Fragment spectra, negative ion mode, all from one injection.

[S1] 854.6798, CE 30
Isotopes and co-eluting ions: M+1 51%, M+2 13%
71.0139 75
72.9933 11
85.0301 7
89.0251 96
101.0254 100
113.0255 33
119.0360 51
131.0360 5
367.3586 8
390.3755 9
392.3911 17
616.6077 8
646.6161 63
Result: By mass alone: 89.0251 C3H5O3-, 85.0301 C4H5O2-, 72.9933 C2HO3-, 71.0139 C3H3O2-. Commonly read as 89.0251 (lactate), though other structures fit. Elutes at 1458 s.

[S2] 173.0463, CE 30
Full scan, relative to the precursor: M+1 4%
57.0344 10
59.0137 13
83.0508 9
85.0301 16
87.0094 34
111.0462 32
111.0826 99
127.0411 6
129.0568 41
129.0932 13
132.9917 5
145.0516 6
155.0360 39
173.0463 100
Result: Composition C7H9O5-; not identified further. Elutes at 1441 s.

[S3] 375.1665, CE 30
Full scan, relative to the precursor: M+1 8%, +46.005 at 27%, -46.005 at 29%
53.0629 19
57.0344 37 C3H5O-
59.0137 28 C2H3O2-
70.0479 19
79.8714 22
87.0094 100 C3H3O3-
97.0305 43 C5H5O2-
97.0669 23 C6H9O-
143.0724 24 C7H11O3-
174.0719 23
329.1606 29 C16H25O7- (loss of CH2O2)
Result: Ion formula probably C17H27O9-. Elutes at 1441 s.

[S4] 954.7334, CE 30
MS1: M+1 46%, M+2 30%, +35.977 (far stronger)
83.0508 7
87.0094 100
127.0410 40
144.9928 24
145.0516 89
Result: By mass alone: 87.0094 C3H3O3-, 83.0508 C5H7O-. Elutes at 1432 s.

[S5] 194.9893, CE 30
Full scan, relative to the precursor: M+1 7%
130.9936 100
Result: Tentative formulas, best first: C5H8O4PS- (score 0.12, explains 65%). Elutes at 1455 s.

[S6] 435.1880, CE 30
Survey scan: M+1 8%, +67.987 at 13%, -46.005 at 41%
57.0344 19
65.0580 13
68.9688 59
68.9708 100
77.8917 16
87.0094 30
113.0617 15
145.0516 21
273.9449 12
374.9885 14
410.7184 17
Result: By mass alone: 87.0094 C3H3O3-, 57.0344 C3H5O-. Elutes at 1455 s.

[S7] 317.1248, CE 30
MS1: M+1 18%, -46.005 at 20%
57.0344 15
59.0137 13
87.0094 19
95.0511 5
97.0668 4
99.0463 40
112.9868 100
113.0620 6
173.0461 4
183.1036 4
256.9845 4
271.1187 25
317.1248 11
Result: Ion formula probably C14H21O8-. Another ion of the same compound would help confirm this. Elutes at 1448 s.

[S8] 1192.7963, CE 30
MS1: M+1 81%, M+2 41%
87.0094 14 C3H3O3-
89.0250 58 C3H5O3-
97.0305 13 C5H5O2-
101.0255 100 C4H5O3-
113.0255 47 C5H5O3-
119.0358 33 C4H7O4-
125.0254 7 C6H5O3-
143.0359 42 C6H7O4-
161.0466 60 C6H9O5-
179.0569 77 C6H11O6-
221.0672 98 C8H13O7-
263.0774 6 C10H15O8-
660.6321 45
822.6870 6 C49H92NO8-
Result: Tentatively iGb3Cer d18:1/24:1, CCCCCCCCC=CCCCCCCCCCCCCCC(=O)NC(COC1OC(CO)C(OC2OC(CO)C(O)C(OC3OC(CO)C(O)C(O)C3O)C2O)C(O)C1O)C(O)C=CCCCCCCCCCCCCC or a related isomer (C60H111NO18, [M+CH3COO]-). Class: Sphingolipids. Elutes at 1442 s.

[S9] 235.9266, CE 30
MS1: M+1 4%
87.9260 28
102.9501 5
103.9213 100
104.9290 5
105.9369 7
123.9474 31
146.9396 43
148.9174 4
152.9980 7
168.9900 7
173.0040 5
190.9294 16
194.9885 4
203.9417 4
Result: Likely inorganic or metal-containing ion. Elutes at 1451 s.

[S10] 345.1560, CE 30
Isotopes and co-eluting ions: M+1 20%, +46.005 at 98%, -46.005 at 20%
57.0343 15 C3H5O-
59.0137 10 C2H3O2-
71.0140 7 C3H3O2-
87.0094 100 C3H3O3-
97.0669 14 C6H9O-
98.0039 7
99.0461 13 C5H7O2-
113.0618 26 C6H9O2-
143.0720 12 C7H11O3-
159.0670 8 C7H11O4- (loss of C9H14O4)
241.1083 7 C12H17O5- (loss of C4H8O3)
280.9832 56
304.9843 7
345.1562 38 C16H25O8- (precursor)
Result: Ion formula probably C16H25O8-. The call may need more than this one scan. Elutes at 1442 s.

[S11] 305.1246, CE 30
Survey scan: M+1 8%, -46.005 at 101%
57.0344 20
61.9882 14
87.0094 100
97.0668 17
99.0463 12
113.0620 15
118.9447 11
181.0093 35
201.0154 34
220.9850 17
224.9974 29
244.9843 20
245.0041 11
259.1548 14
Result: By mass alone: 87.0094 C3H3O3-, 57.0344 C3H5O-. Elutes at 1445 s.

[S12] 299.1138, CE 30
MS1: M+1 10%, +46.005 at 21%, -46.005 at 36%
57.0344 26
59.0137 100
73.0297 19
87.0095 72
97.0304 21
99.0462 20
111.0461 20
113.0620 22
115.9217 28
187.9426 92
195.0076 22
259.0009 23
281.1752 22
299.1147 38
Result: Composition C14H19O7-; not identified further. Elutes at 1445 s.

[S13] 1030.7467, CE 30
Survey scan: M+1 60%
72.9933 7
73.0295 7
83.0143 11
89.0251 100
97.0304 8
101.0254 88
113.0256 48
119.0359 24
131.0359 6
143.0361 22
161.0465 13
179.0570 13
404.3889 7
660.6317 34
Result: By mass alone: 89.0251 C3H5O3-, 83.0143 C4H3O2-, 73.0295 C3H5O2-, 72.9933 C2HO3-. Commonly read as 89.0251 (lactate), though other structures fit. Elutes at 1452 s.

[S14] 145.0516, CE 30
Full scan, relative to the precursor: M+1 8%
57.0344 6 C3H5O- (loss of C3H4O3)
83.0507 44 C5H7O- (loss of CH2O3)
87.0094 100 C3H3O3- (loss of C3H6O)
101.0618 35 C5H9O2- (loss of CO2)
115.9218 16
127.0411 22 C6H7O3- (loss of H2O)
145.0516 29 C6H9O4- (precursor)
Result: Ion formula probably C6H9O4-. Elutes at 1461 s.

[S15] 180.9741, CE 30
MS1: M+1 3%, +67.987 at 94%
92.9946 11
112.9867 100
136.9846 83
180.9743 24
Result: Likely inorganic or metal-containing ion. Elutes at 1458 s.

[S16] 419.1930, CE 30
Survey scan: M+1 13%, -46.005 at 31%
57.0343 31 C3H5O-
72.8997 16
87.0094 100 C3H3O3-
97.0670 29 C6H9O-
99.0463 24
113.0618 16 C6H9O2-
206.8492 14
220.2725 14
255.0045 13
266.9877 14
275.0111 17
290.3230 14
Result: Ion formula probably C19H31O10-. Elutes at 1438 s.

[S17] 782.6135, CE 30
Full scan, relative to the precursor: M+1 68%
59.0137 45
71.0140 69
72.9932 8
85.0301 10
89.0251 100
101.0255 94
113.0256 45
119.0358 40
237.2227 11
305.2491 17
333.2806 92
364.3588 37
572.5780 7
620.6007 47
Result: By mass alone: 89.0251 C3H5O3-, 85.0301 C4H5O2-, 72.9932 C2HO3-, 71.0140 C3H3O2-, 59.0137 C2H3O2-. Commonly read as 89.0251 (lactate), though other structures fit. Elutes at 1454 s.

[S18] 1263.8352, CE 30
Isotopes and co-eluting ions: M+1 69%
87.0094 51 C3H3O3-
101.0255 7 C4H5O3-
113.0254 9 C5H5O3-
119.0360 4 C4H7O4-
126.0571 7 C6H8NO2-
140.0364 5 C6H6NO3-
142.0519 7 C6H8NO3-
168.0674 5 C8H10NO3-
170.0468 4 C7H8NO4-
290.0884 100 C11H16NO8-
648.6344 4
Result: Ion C65H119N2O21-, likely [M-H]- of C65H120N2O21; structure open. Class: Sphingolipids. Elutes at 1441 s.
Structure candidates for C65H120N2O21 [M-H]-, most likely first: GM3 d18:1/24:0, CCCCCCCCCCCCCC=CC(O)C(COC1OC(CO)C(OC2OC(CO)C(O)C(OC3(C(=O)O)CC(O)C(NC(C)=O)C(C(O)C(O)CO)O3)C2O)C(O)C1O)NC(=O)CCCCCCCCCCCCCCCCCCCCCCC, p=0.28 | GM3 d20:1/22:0, CCCCCCCCCCCCCCCC=CC(O)C(COC1OC(CO)C(OC2OC(CO)C(O)C(OC3(C(=O)O)CC(O)C(NC(C)=O)C(C(O)C(O)CO)O3)C2O)C(O)C1O)NC(=O)CCCCCCCCCCCCCCCCCCCCC, p=0.10 | other, p=0.62

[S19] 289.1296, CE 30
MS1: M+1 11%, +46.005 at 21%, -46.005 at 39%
57.0343 20 C3H5O-
59.0137 48 C2H3O2-
71.0139 11 C3H3O2-
87.0094 100 C3H3O3-
87.0458 21 C4H7O2-
97.0669 45 C6H9O- (loss of C7H12O6)
99.0462 25 C5H7O2- (loss of C8H14O5)
101.0255 16 C4H5O3- (loss of C9H16O4)
112.9867 21
185.0826 11 C9H13O4- (loss of C4H8O3)
204.9900 20
228.9901 18
248.9969 22
289.1297 32 C13H21O7- (precursor)
Result: Ion formula probably C13H21O7-. Elutes at 1455 s.

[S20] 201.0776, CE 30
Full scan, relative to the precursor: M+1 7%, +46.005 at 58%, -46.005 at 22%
57.0344 30 C3H5O- (loss of C6H8O4)
59.0137 24 C2H3O2- (loss of C7H10O3)
87.0094 100 C3H3O3- (loss of C6H10O2)
97.0668 10 C6H9O- (loss of C3H4O4)
99.0461 17 C5H7O2- (loss of C4H6O3)
103.0048 19
113.0620 25
127.0413 18
139.0775 11 C8H11O2- (loss of CH2O3)
139.1139 44
157.0879 19 C8H13O3- (loss of CO2)
180.9926 12
183.1035 25
201.0776 64 C9H13O5- (precursor)
Result: Ion formula probably C9H13O5-. Elutes at 1461 s.

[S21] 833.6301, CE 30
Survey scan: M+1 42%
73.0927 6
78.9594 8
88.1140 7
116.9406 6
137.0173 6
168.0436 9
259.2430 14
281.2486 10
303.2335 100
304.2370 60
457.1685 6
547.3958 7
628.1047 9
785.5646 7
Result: Tentatively the lipid PE O-44:6 (C49H88NO7P, [M-H]-). What was isolated is the M+1 isotope of that ion. Elutes at 1458 s.

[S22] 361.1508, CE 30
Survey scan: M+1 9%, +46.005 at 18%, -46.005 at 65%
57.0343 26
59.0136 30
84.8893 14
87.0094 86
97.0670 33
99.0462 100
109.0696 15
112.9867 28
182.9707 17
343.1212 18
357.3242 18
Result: Ion formula probably C16H25O9-. Elutes at 1438 s.

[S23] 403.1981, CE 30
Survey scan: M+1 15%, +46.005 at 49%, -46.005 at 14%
51.9573 17
59.0137 19 C2H3O2-
66.0429 17
73.9817 17
87.0094 100 C3H3O3-
97.0668 22 C6H9O-
99.0460 24 C5H7O2-
113.0614 18 C6H9O2-
127.0412 17
256.7596 16
298.9911 19
377.1493 16
390.7666 19
403.1980 64 C19H31O9- (precursor)
Result: Ion formula probably C19H31O9-. The call may need more than this one scan. Elutes at 1432 s.

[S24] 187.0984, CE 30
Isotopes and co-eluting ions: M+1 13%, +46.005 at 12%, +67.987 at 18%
59.0137 7 C2H3O2- (loss of C7H12O2)
87.0095 5 C3H3O3- (loss of C6H12O)
99.9269 8
115.9218 6
125.0618 8 C7H9O2- (loss of C2H6O2)
125.0982 98 C8H13O- (loss of CH2O3)
126.1018 6
143.0723 26 C7H11O3- (loss of C2H4O)
143.1087 4 C8H15O2- (loss of CO2)
187.0984 100 C9H15O4- (precursor)
Result: Ion formula probably C9H15O4-. The call may need more than this one scan. Elutes at 1444 s.

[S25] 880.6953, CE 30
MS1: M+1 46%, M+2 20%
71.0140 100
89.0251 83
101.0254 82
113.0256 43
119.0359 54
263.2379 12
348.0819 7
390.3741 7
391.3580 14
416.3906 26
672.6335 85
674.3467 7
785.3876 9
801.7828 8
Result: By mass alone: 89.0251 C3H5O3-, 71.0140 C3H3O2-. Commonly read as 89.0251 (lactate), though other structures fit. Elutes at 1438 s.

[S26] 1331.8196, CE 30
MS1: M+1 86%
101.0255 6
113.0256 7
142.0519 6 C6H8NO3-
168.0287 5
170.0466 4 C7H8NO4-
210.0388 7
290.0884 100 C11H16NO8-
312.0707 26
1263.8325 8
Result: Tentatively GM3 d20:0/24:4, CCCCCC=CCC=CCC=CCC=CCCCCCCCC(=O)NC(COC1OC(CO)C(OC2OC(CO)C(O)C(OC3(C(=O)O)CC(O)C(NC(C)=O)C(C(O)C(O)CO)O3)C2O)C(O)C1O)C(O)CCCCCCCCCCCCCCCCC or a related isomer (C67H118N2O21, [M+HCOO]-). Elutes at 1448 s.

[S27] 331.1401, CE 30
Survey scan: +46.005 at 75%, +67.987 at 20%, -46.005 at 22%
52.0148 15
57.0344 31 C3H5O-
59.0137 88 C2H3O2-
64.9881 17 HO4-
73.0296 19 C3H5O2-
87.0094 100 C3H3O3-
99.0460 25 C5H7O2-
135.9542 16
183.0247 16
187.7964 16
226.9947 17
243.1974 17
247.0001 34
331.1404 24 C15H23O8- (precursor)
Result: Ion formula probably C15H23O8-. A better scan would help confirm this. Elutes at 1441 s.

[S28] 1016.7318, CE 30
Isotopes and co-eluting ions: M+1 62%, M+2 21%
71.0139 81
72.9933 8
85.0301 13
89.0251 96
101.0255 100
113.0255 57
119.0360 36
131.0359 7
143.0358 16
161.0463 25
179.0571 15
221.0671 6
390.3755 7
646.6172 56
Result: By mass alone: 89.0251 C3H5O3-, 85.0301 C4H5O2-, 72.9933 C2HO3-, 71.0139 C3H3O2-. Commonly read as 89.0251 (lactate), though other structures fit. Elutes at 1434 s.

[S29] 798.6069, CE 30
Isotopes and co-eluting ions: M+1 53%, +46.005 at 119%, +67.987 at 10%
61.9882 34
140.0129 5
168.0442 7 C4H11NO4P-
197.2101 5
253.2176 16 C16H29O2-
279.2326 42 C18H31O2-
281.2488 23 C18H33O2-
283.2646 24 C18H35O2-
335.2961 100 C22H39O2-
337.3113 8 C22H41O2-
339.3273 24 C22H43O2-
591.6817 4
596.3688 5
789.7684 5
Result: Ion formula probably C45H85NO8P-. Class: Glycerophospholipids. Elutes at 1448 s.

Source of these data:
Source: Homo sapiens
Acquired on: Thermo Q Exactive Orbitrap
Run details: material: pancreatic cancer cells; strain: MiaPaCa-2; extract: methanol/MTBE/water lipid extraction (upper MTBE phase); chromatography: Reversed phase; Cadenza CD-C18 HPLC column (3.0 μm) 2.0 mm i.d. x 150 mm length (Imtakt, CD025)
Project: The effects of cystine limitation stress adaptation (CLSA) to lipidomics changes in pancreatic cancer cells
